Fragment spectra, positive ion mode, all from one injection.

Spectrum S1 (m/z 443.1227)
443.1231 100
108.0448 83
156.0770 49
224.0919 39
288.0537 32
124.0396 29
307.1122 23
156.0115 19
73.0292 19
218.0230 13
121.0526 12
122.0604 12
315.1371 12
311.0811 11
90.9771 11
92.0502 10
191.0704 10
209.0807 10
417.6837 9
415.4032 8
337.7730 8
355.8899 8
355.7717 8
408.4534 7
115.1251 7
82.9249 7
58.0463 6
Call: Losses from the precursor: C5H8O4 to 311.0811. By mass alone: 156.0770 C6H10N3O2+, 124.0396 C6H6NO2+, 122.0604 C7H8NO+, 108.0448 C6H6NO+, 92.0502 C6H6N+. Candidate ion formulas, none certain: C17H23N4O8S+ (score 0.09, explains 77%). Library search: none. RT 2.9 min.

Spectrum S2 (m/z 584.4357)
103.0394 100 C4H7O3+
57.0707 46 C4H9+
71.0862 40 C5H11+
89.0603 34 C4H9O2+
85.1018 31 C6H13+
133.0860 27 C6H13O3+
87.0446 19 C4H7O2+
155.0105 18
371.1627 13
91.8878 13
103.0755 12 C5H11O2+
59.0500 12 C3H7O+
69.0706 8 C5H9+
90.9773 8
567.2584 7
83.0862 7 C6H11+
291.2888 6
268.8577 6
332.1018 6
104.0430 6
168.9209 5
128.8525 5
261.9162 5
171.1163 5
111.1173 5 C8H15+
74.0181 5
113.9860 5
84.0824 5
Call: [M+NH4]+ of C29H58O10; a weak lead is CCCCCCCCCCCCCOCCOCCOCCOCCOCCOCCOCCOCC(=O)O or something close to it. Likely class: Carboxylic acids and derivatives. RT 5.9 min.
Chance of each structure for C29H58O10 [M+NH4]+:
CCCCCCCCCCCCCOCCOCCOCCOCCOCCOCCOCCOCC(=O)O, p=0.41
CCCCCCCCCCCCOCCOCCOCCOCCOCCOCCOCCOCC(=O)OC, p=0.05
CCCCCCCCCOCCOCCOCCOCCOCCOCCOCCOCC(=O)OC(C)(C)C (in silico), p=0.04
not listed, p=0.50

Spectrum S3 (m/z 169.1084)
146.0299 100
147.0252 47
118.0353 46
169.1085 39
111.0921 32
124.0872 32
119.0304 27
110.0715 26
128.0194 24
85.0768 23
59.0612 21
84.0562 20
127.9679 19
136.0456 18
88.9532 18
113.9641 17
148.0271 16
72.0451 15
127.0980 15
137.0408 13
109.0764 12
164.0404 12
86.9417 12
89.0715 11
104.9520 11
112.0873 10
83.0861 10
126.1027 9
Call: Best ion formula, uncertain: C7H13N4O+. This scan alone may not settle the call. Much of the strong signal is not assigned to this ion. RT 8.3 min.

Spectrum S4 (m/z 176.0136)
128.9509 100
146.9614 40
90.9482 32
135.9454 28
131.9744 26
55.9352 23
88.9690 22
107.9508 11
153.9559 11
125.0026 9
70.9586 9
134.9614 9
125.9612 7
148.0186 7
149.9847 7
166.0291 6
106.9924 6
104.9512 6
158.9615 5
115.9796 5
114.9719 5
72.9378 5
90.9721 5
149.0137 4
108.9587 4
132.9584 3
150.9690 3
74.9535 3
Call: Likely inorganic or metal-containing ion. RT 8.6 min.

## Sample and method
Study organism: Homo sapiens
Instrument: Q Exactive
Study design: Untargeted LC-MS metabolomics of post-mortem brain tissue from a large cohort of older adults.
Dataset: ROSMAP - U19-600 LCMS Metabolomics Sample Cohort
